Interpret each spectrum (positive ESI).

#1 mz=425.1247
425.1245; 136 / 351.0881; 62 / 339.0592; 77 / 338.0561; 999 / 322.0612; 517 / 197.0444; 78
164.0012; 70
Formula candidates: C19H22N4NaO4S+ (score 0.19, explains 88%). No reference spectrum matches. Retention 0.5 min.

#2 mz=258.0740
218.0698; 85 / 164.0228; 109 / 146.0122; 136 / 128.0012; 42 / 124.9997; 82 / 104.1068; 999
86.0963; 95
Low-mass fragments fit 104.1068 C5H14NO+, 86.0963 C5H12N+. Formula: undetermined. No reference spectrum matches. Retention 0.6 min.

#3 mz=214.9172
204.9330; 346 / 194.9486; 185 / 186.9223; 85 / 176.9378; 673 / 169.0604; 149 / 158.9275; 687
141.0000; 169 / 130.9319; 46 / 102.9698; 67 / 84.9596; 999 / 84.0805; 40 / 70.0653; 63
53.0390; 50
Reads as inorganic or metal-containing ion. (p = 0.80). Retention 0.8 min.

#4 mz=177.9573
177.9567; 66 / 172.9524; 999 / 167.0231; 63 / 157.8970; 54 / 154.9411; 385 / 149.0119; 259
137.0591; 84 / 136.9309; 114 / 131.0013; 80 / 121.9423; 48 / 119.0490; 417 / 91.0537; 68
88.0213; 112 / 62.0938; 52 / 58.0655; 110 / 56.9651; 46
Reads as inorganic or metal-containing ion. (p = 0.80). Retention 0.6 min.

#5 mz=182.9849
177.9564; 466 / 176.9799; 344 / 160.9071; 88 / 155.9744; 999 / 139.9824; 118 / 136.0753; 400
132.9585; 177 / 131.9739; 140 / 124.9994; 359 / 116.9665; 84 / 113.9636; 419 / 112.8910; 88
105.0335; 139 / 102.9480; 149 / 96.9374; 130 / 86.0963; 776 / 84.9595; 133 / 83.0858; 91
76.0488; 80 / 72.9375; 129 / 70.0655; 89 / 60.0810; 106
Reads as inorganic or metal-containing ion. (p = 0.80). Retention 0.7 min.

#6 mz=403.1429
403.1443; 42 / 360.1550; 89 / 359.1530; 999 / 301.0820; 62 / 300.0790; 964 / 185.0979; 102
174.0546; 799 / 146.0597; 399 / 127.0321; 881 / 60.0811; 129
Mass differences fit CO2 to 359.1530. Low-mass fragments fit 60.0811 C3H10N+. Formula candidates: C19H23N4O4S+ (score 0.43, explains 91%). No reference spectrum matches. Retention 0.5 min.

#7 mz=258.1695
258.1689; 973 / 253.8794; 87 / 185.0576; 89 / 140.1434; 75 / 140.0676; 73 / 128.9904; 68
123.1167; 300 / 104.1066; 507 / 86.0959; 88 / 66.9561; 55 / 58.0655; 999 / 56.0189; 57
Ion formula probably C13H24NO4+. (p = 0.75). Retention 0.8 min.
Ranked candidates for C13H23NO4 [M+H]+: 4-oxo-4-(2,2,6,6-tetramethylpiperidin-4-yl)oxybutanoic acid, CC1(C)CC(OC(=O)CCC(=O)O)CC(C)(C)N1: 0.15; C=C(C)CC(CC(=O)OCCCN(C)C)C(=O)O: 0.08; COC(=O)CC(=O)OC1CC(C)(C)NC(C)(C)C1: 0.05; none of these: 0.72
Assigned peaks: 58.0655 C3H8N+; 86.0959 C5H12N+ loss of C8H12O4; 104.1066 C5H14NO+ loss of C8H10O3; 123.1167 C9H15+ loss of C4H9NO4; 140.1434 C9H18N+ loss of C4H6O4; 258.1689 precursor

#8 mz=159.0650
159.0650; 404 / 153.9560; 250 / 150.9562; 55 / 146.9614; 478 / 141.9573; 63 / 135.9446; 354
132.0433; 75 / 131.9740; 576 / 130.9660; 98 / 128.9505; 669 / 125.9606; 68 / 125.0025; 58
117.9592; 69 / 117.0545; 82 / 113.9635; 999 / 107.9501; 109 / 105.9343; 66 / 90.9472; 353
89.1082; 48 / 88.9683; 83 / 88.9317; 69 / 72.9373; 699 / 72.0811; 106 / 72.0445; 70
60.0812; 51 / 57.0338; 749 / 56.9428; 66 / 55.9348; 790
Ion formula probably C7H11O4+. This scan alone may not settle the call. Much of the strong signal is not assigned to this ion. Retention 0.6 min.

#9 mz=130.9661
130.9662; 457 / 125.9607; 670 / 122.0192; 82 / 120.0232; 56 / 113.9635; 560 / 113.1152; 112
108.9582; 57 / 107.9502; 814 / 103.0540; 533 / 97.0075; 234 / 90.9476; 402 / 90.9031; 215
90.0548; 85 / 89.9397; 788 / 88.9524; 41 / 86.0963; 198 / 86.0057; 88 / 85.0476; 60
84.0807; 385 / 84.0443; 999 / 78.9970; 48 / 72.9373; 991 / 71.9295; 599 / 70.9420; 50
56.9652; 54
Likely iron adduct ion: FeC2H5NO2+. (p = 0.97). Retention 0.6 min.

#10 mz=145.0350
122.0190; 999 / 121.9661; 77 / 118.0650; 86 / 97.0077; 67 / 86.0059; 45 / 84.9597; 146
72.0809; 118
Formula: undetermined. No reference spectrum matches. Retention 0.7 min.

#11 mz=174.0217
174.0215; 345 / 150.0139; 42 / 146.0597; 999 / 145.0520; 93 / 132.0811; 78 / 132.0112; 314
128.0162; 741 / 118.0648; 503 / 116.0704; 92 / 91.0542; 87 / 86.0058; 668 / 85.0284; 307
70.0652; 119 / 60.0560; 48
Ion formula probably C6H8NO3S+. (p = 0.66). Retention 0.7 min.
Ranked candidates: CC(=O)C1=NC(C(=O)O)CS1 as [M+H]+ (in silico): 0.10; 7-oxo-4-thia-1-azabicyclo[3.2.0]heptane-2-carboxylic acid, O=C(O)C1CSC2CC(=O)N21 as [M+H]+: 0.09; 7-oxo-3-thia-1-azabicyclo[3.2.0]heptane-2-carboxylic acid, O=C(O)C1SCC2CC(=O)N21 as [M+H]+: 0.08; 2-(carboxymethyl)-1,3-thiazolidine-4-carboxylic acid, O=C(O)CC1NC(C(=O)O)CS1 as [M+H-H2O]+: 0.06; none of these: 0.67
Assigned peaks: 70.0652 C4H8N+ loss of C2O3S; 85.0284 C4H5O2+ loss of C2H3NOS; 86.0058 C3H4NS+ loss of C3H4O3; 128.0162 C5H6NOS+ loss of CH2O2; 132.0112 C4H6NO2S+ loss of C2H2O; 174.0215 precursor

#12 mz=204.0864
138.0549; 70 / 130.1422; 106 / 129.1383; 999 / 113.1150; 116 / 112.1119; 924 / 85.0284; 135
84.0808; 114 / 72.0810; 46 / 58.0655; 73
Ion formula probably C8H14NO5+. Retention 0.8 min.

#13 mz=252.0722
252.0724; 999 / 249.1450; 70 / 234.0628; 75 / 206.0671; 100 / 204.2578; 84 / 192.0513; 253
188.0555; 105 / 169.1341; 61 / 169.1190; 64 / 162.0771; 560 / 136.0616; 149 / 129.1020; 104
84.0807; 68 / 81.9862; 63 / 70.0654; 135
[M+H]+ of C9H9N5O4; best candidate, uncertain: 2-(9H-purin-6-ylamino)butanedioic acid, O=C(O)CC(Nc1ncnc2[nH]cnc12)C(=O)O. Class: Carboxylic acids and derivatives. (p = 0.66). Retention 0.6 min.
Ranked candidates for C9H9N5O4 [M+H]+: 2-(9H-purin-6-ylamino)butanedioic acid, O=C(O)CC(Nc1ncnc2[nH]cnc12)C(=O)O: 0.66; none of these: 0.34
Assigned peaks: 136.0616 C5H6N5+ loss of C4H4O4; 162.0771 C7H8N5+ loss of C2H2O4; 188.0555 C8H6N5O+ loss of CH2O2 + H2O; 192.0513 C7H6N5O2+ loss of C2H4O2; 206.0671 C8H8N5O2+ loss of CH2O2; 252.0724 precursor

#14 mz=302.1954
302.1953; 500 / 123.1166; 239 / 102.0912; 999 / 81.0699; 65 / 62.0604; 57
[M+H]+ of C15H27NO5; best candidate, uncertain: CC1(C)CC(OC(=O)CCC(=O)O)CC(C)(C)N1CCO. (p = 0.66). Retention 0.7 min.
Ranked candidates for C15H27NO5 [M+H]+: CC1(C)CC(OC(=O)CCC(=O)O)CC(C)(C)N1CCO: 0.66; CC1(C)CC(O)CC(C)(C)N1CCOC(=O)CCC(=O)O: 0.05; CCON1C(C)(C)CC(OC(=O)CCC(=O)O)CC1(C)C: 0.04; CC(O)N1C(C)(C)CC(OC(=O)CCC(=O)O)CC1(C)C: 0.03; none of these: 0.22
Assigned peaks: 62.0604 C2H8NO+; 81.0699 C6H9+; 102.0912 C5H12NO+; 123.1166 C9H15+ loss of C6H13NO5; 302.1953 precursor

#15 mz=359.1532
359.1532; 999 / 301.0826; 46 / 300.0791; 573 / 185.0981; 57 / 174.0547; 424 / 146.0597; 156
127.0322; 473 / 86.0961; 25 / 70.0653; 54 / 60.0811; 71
Mass differences fit C3H9N to 300.0791. Low-mass fragments fit 70.0653 C4H8N+, 60.0811 C3H10N+. Formula candidates: C18H23N4O2S+ (score 0.26, explains 89%). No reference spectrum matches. Retention 0.5 min.

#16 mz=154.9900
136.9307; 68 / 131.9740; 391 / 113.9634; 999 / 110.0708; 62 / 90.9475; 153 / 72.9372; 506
Reads as inorganic or metal-containing ion. (p = 0.80). Retention 0.7 min.

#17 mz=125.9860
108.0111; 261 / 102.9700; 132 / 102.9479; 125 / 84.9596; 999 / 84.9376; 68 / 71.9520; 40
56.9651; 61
Reads as inorganic or metal-containing ion. (p = 0.80). Retention 0.7 min.

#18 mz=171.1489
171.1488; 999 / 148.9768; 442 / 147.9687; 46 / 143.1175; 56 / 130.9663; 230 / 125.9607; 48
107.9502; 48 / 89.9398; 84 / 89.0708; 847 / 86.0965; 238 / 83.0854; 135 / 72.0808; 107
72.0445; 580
[M+H]+ of C9H18N2O; best candidate, uncertain: 3-Cyclohexyl-1,1-dimethylurea, CN(C)C(=O)NC1CCCCC1. (p = 0.58). Retention 0.6 min.
Ranked candidates for C9H18N2O [M+H]+: 3-Cyclohexyl-1,1-dimethylurea, CN(C)C(=O)NC1CCCCC1: 0.58; none of these: 0.42
Assigned peaks: 72.0445 C3H6NO+ loss of C6H13N; 72.0808 C4H10N+ loss of C5H9NO; 83.0854 C6H11+ loss of C3H8N2O; 86.0965 C5H12N+ loss of C4H7NO; 89.0708 C3H9N2O+ loss of C6H10; 143.1175 C7H15N2O+ loss of C2H4; 171.1488 precursor

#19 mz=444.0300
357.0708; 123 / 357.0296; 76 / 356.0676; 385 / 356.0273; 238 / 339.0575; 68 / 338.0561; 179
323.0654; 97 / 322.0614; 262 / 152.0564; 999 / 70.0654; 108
[M+H]+ of C10H15N5O11P2; a weak lead is Guanosine diphosphate, Nc1nc(=O)c2ncn(C3OC(COP(=O)(O)OP(=O)(O)O)C(O)C3O)c2[nH]1 or something close to it. Class: Purine nucleotides. (p = 0.62). Retention 0.6 min.
Ranked candidates for C10H15N5O11P2 [M+H]+: Guanosine diphosphate, Nc1nc(=O)c2ncn(C3OC(COP(=O)(O)OP(=O)(O)O)C(O)C3O)c2[nH]1: 0.47; N=C1c2ncn(C3OC(COP(=O)(O)OP(=O)(O)O)C(O)C3O)c2NC2ON12: 0.03; none of these: 0.50
Assigned peaks: 70.0654 C4H8N+; 152.0564 C5H6N5O+; 356.0273 C8H14N4O8P2+•

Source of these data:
Organism or sample type: Mus musculus
Instrument: Q Exactive
Preparation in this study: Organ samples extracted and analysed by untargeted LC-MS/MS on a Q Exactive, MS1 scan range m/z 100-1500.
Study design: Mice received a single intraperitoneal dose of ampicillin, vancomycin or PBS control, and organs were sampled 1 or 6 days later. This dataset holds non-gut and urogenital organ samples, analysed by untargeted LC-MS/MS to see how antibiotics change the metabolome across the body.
This injection: material: spleen; sex: female
Data set: ABX 3D Mouse Plates 22-28
